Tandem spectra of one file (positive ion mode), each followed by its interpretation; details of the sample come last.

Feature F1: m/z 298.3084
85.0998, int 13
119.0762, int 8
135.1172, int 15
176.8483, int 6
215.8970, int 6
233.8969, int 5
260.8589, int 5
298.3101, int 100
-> Tentative composition C19H40NO+. A better scan would help confirm this. It comes off at 454 s.

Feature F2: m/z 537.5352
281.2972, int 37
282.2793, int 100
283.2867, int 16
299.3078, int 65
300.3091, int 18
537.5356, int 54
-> The ion is C34H69N2O2+. A better scan would help confirm this. It comes off at 447 s.

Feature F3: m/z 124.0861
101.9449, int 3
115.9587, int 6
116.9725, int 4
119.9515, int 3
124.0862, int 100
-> Tentative composition C6H10N3+. It comes off at 453 s.

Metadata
Source given for the study: Homo sapiens
Mass spectrometer: maXis
Sample metadata: method: C18 reverse phase, positive ESI, maXis Impact HD; medium: reinforced clostridial medium; strain: Lactobacillus gasseri 224-1; setting: aerobic; material: culture supernatant; extract: SPE, 100% methanol elution
Study: HMP cultures full set
Accession: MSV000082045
